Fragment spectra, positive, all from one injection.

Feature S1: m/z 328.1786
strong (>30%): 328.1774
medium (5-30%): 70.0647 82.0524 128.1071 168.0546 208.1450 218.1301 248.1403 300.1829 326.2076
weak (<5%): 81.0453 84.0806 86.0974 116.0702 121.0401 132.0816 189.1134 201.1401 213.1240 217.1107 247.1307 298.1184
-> Mass differences fit CO to 300.1829. Low-mass fragments fit 132.0816 C9H10N+, 128.1071 C7H14NO+, 116.0702 C5H10NO2+, 84.0806 C5H10N+, 81.0453 C4H5N2+, 70.0647 C4H8N+. Possible markers: 84.0806 (lysine or pipecolate immonium), 70.0647 (proline immonium). Candidate ion formulas, none certain: C17H22N5O2+, score 0.34. It comes off at 3.8 min.

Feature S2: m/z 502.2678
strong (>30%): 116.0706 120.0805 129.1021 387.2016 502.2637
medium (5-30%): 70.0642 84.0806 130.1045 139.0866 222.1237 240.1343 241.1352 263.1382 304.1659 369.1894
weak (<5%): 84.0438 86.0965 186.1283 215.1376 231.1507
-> Low-mass fragments fit 139.0866 C7H11N2O+, 120.0805 C8H10N+, 116.0706 C5H10NO2+, 84.0806 C5H10N+. Possible markers: 120.0805 (phenylalanine immonium), 84.0806 (lysine or pipecolate immonium). It comes off at 4.1 min.

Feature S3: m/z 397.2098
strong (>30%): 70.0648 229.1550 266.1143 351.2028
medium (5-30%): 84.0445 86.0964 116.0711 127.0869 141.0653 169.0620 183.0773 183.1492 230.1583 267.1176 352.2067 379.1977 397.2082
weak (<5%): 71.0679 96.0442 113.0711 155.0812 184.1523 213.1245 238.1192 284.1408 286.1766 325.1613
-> Ion C18H29N4O6+, likely [M+H]+ of C18H28N4O6; structure open. Likely class: Polypeptides. It comes off at 4.0 min.
Assigned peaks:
70.0648 = C4H8N+
84.0445 = C4H6NO+
86.0964 = C5H12N+
113.0711 = C5H9N2O+
116.0711 = C5H10NO2+
127.0869 = C6H11N2O+
141.0653 = C6H9N2O2+
169.0620 = C7H9N2O3+
183.0773 = C8H11N2O3+
183.1492 = C10H19N2O+
229.1550 = C11H21N2O3+
238.1192 = C11H16N3O3+
266.1143 = C12H16N3O4+
351.2028 = C17H27N4O4+ (loss of CH2O2)
379.1977 = C18H27N4O5+ (loss of H2O)
397.2082 = precursor
Structure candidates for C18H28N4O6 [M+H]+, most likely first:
CCC(C)C(NC(=O)C1CCCN1C(=O)CNC(=O)C1CCC(=O)N1)C(=O)O (in silico): 0.11
CC(C)CC(NC(=O)C1CCCN1C(=O)CNC(=O)C1CCC(=O)N1)C(=O)O (in silico): 0.03
other: 0.86

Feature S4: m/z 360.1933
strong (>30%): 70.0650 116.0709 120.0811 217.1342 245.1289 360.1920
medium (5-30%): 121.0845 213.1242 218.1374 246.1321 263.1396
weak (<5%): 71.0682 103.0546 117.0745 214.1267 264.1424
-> [M+H]+ of C19H25N3O4; probably Phe-Pro-Pro, NC(Cc1ccccc1)C(=O)N1CCCC1C(=O)N1CCCC1C(=O)O or a near isomer. Likely class: Polypeptides. It comes off at 3.9 min.
Assigned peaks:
70.0650 = C4H8N+
116.0709 = C5H10NO2+
120.0811 = C8H10N+
213.1242 = C10H17N2O3+
217.1342 = C13H17N2O+
245.1289 = C14H17N2O2+
263.1396 = C14H19N2O3+ (loss of C5H7NO)
360.1920 = precursor
Structure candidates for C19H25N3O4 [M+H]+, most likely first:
Phe-Pro-Pro, NC(Cc1ccccc1)C(=O)N1CCCC1C(=O)N1CCCC1C(=O)O: 0.75
other: 0.25

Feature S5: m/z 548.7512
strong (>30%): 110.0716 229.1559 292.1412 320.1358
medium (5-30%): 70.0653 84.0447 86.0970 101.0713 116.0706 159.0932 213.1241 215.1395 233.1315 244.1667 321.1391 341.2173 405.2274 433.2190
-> Low-mass fragments fit 116.0706 C5H10NO2+, 110.0716 C5H8N3+, 101.0713 C4H9N2O+, 86.0970 C5H12N+, 84.0447 C4H6NO+, 70.0653 C4H8N+. Possible markers: 110.0716 (histidine immonium), 70.0653 (proline immonium). It comes off at 4.1 min.

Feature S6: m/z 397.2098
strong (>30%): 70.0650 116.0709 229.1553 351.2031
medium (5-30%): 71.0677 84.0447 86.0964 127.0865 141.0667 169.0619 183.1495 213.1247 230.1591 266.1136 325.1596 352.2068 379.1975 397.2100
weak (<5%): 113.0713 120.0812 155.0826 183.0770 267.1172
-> Ion C18H29N4O6+, likely [M+H]+ of C18H28N4O6; structure open. Likely class: Polypeptides. It comes off at 4.0 min.
Assigned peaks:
70.0650 = C4H8N+
84.0447 = C4H6NO+
86.0964 = C5H12N+
116.0709 = C5H10NO2+
127.0865 = C6H11N2O+
141.0667 = C6H9N2O2+
155.0826 = C7H11N2O2+
169.0619 = C7H9N2O3+
183.1495 = C10H19N2O+
213.1247 = C10H17N2O3+
229.1553 = C11H21N2O3+
266.1136 = C12H16N3O4+
351.2031 = C17H27N4O4+ (loss of CH2O2)
379.1975 = C18H27N4O5+ (loss of H2O)
397.2100 = precursor
Structure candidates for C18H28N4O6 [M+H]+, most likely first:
CCC(C)C(NC(=O)C1CCCN1C(=O)CNC(=O)C1CCC(=O)N1)C(=O)O (in silico): 0.11
CC(C)CC(NC(=O)C1CCCN1C(=O)CNC(=O)C1CCC(=O)N1)C(=O)O (in silico): 0.03
other: 0.86

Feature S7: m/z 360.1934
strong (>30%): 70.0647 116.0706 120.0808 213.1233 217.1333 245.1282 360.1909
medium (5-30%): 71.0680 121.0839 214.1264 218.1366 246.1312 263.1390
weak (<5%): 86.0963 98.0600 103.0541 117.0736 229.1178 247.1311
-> [M+H]+ of C19H25N3O4; probably Phe-Pro-Pro, NC(Cc1ccccc1)C(=O)N1CCCC1C(=O)N1CCCC1C(=O)O or a near isomer. Likely class: Polypeptides. It comes off at 4.1 min.
Assigned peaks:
70.0647 = C4H8N+
86.0963 = C5H12N+
98.0600 = C5H8NO+
116.0706 = C5H10NO2+
120.0808 = C8H10N+
213.1233 = C10H17N2O3+
217.1333 = C13H17N2O+
245.1282 = C14H17N2O2+
263.1390 = C14H19N2O3+ (loss of C5H7NO)
360.1909 = precursor
Structure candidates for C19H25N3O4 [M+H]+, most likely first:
Phe-Pro-Pro, NC(Cc1ccccc1)C(=O)N1CCCC1C(=O)N1CCCC1C(=O)O: 0.75
other: 0.25

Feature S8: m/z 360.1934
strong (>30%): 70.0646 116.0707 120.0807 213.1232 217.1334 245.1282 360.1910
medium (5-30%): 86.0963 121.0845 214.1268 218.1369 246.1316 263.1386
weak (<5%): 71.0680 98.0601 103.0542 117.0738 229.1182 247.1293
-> [M+H]+ of C19H25N3O4; probably Phe-Pro-Pro, NC(Cc1ccccc1)C(=O)N1CCCC1C(=O)N1CCCC1C(=O)O or a near isomer. Likely class: Polypeptides. It comes off at 4.1 min.
Assigned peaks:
70.0646 = C4H8N+
86.0963 = C5H12N+
98.0601 = C5H8NO+
116.0707 = C5H10NO2+
120.0807 = C8H10N+
213.1232 = C10H17N2O3+
217.1334 = C13H17N2O+
245.1282 = C14H17N2O2+
263.1386 = C14H19N2O3+ (loss of C5H7NO)
360.1910 = precursor
Structure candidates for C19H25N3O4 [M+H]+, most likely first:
Phe-Pro-Pro, NC(Cc1ccccc1)C(=O)N1CCCC1C(=O)N1CCCC1C(=O)O: 0.75
other: 0.25

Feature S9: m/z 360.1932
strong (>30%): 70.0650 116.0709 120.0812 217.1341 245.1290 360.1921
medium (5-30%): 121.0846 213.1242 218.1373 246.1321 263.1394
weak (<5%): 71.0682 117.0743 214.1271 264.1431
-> [M+H]+ of C19H25N3O4; probably Phe-Pro-Pro, NC(Cc1ccccc1)C(=O)N1CCCC1C(=O)N1CCCC1C(=O)O or a near isomer. Likely class: Polypeptides. It comes off at 3.9 min.
Assigned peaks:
70.0650 = C4H8N+
116.0709 = C5H10NO2+
120.0812 = C8H10N+
213.1242 = C10H17N2O3+
217.1341 = C13H17N2O+
245.1290 = C14H17N2O2+
263.1394 = C14H19N2O3+ (loss of C5H7NO)
360.1921 = precursor
Structure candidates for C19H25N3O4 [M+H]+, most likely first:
Phe-Pro-Pro, NC(Cc1ccccc1)C(=O)N1CCCC1C(=O)N1CCCC1C(=O)O: 0.75
other: 0.25

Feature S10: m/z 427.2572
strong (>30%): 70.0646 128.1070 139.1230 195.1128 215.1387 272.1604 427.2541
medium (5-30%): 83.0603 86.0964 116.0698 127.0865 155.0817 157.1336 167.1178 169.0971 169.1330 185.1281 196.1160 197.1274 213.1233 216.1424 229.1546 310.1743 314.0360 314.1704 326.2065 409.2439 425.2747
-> Ion C20H35N4O6+, likely [M+H]+ of C20H34N4O6; structure open. Likely class: Polypeptides. It comes off at 4.1 min.
Assigned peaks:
70.0646 = C4H8N+
83.0603 = C4H7N2+
86.0964 = C5H12N+
127.0865 = C6H11N2O+
128.1070 = C7H14NO+
139.1230 = C8H15N2+
155.0817 = C7H11N2O2+
157.1336 = C8H17N2O+
167.1178 = C9H15N2O+
169.0971 = C8H13N2O2+
169.1330 = C9H17N2O+
185.1281 = C9H17N2O2+
195.1128 = C10H15N2O2+
213.1233 = C10H17N2O3+
215.1387 = C10H19N2O3+
229.1546 = C11H21N2O3+
272.1604 = C12H22N3O4+
409.2439 = C20H33N4O5+ (loss of H2O)
427.2541 = precursor
Structure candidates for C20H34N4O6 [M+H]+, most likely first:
CC(=O)NC(CC(C)C)C(=O)NCC(=O)N1CCCC1C(=O)NC(C(=O)O)C(C)C (in silico): 0.12
other: 0.88

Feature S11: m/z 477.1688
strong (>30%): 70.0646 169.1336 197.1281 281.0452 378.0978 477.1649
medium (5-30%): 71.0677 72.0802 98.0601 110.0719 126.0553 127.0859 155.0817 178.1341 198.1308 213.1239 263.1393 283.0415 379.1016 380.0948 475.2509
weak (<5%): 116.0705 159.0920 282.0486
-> Low-mass fragments fit 155.0817 C7H11N2O2+, 126.0553 C6H8NO2+, 98.0601 C5H8NO+. It comes off at 4.1 min.

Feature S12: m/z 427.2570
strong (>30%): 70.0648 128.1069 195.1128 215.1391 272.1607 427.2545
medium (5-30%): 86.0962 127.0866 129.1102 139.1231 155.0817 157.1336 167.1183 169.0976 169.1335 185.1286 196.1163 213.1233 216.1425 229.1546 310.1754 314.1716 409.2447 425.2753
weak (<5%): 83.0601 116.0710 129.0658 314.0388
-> Ion C20H35N4O6+, likely [M+H]+ of C20H34N4O6; structure open. Likely class: Polypeptides. It comes off at 4.1 min.
Assigned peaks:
70.0648 = C4H8N+
83.0601 = C4H7N2+
86.0962 = C5H12N+
116.0710 = C5H10NO2+
127.0866 = C6H11N2O+
128.1069 = C7H14NO+
129.0658 = C5H9N2O2+
139.1231 = C8H15N2+
155.0817 = C7H11N2O2+
157.1336 = C8H17N2O+
167.1183 = C9H15N2O+
169.0976 = C8H13N2O2+
169.1335 = C9H17N2O+
185.1286 = C9H17N2O2+
195.1128 = C10H15N2O2+
213.1233 = C10H17N2O3+
215.1391 = C10H19N2O3+
229.1546 = C11H21N2O3+
272.1607 = C12H22N3O4+
314.1716 = C14H24N3O5+
409.2447 = C20H33N4O5+ (loss of H2O)
427.2545 = precursor
Structure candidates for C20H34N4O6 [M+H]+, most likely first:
CC(=O)NC(CC(C)C)C(=O)NCC(=O)N1CCCC1C(=O)NC(C(=O)O)C(C)C (in silico): 0.12
other: 0.88

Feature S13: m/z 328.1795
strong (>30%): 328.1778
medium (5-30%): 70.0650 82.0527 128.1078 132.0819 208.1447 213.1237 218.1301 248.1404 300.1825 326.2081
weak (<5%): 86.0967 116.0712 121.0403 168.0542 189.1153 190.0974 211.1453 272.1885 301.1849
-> Low-mass fragments fit 128.1078 C7H14NO+, 116.0712 C5H10NO2+, 86.0967 C5H12N+, 70.0650 C4H8N+. Possible markers: 86.0967 (leucine or isoleucine immonium), 70.0650 (proline immonium). It comes off at 3.8 min.

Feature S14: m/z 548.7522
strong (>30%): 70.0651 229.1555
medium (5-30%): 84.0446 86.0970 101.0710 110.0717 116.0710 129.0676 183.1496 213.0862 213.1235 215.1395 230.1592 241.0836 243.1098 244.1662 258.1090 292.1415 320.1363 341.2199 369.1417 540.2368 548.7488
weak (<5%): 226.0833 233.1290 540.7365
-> Low-mass fragments fit 116.0710 C5H10NO2+, 110.0717 C5H8N3+, 101.0710 C4H9N2O+, 86.0970 C5H12N+, 84.0446 C4H6NO+, 70.0651 C4H8N+. Possible markers: 84.0446 (glutamate or glutamine fragment), 70.0651 (proline immonium). It comes off at 4.0 min.

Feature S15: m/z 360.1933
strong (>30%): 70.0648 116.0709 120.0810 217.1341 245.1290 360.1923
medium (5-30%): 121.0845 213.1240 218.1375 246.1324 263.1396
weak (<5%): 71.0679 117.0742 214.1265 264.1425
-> [M+H]+ of C19H25N3O4; probably Phe-Pro-Pro, NC(Cc1ccccc1)C(=O)N1CCCC1C(=O)N1CCCC1C(=O)O or a near isomer. Likely class: Polypeptides. It comes off at 3.8 min.
Assigned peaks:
70.0648 = C4H8N+
116.0709 = C5H10NO2+
120.0810 = C8H10N+
213.1240 = C10H17N2O3+
217.1341 = C13H17N2O+
245.1290 = C14H17N2O2+
263.1396 = C14H19N2O3+ (loss of C5H7NO)
360.1923 = precursor
Structure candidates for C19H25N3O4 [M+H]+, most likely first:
Phe-Pro-Pro, NC(Cc1ccccc1)C(=O)N1CCCC1C(=O)N1CCCC1C(=O)O: 0.75
other: 0.25

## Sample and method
Organism: Burkholderia thailandensis
MS platform: impact II
Study design: Reference dataset of bacterial culture extracts contributed to the microbeMASST library. It includes Burkholderia thailandensis isolates grown in culture and Vibrio coralliilyticus and Pseudoalteromonas strains isolated from coral. Culture medium blanks are included.
Extract: ethyl acetate (100%)
Material: bacterial culture extract
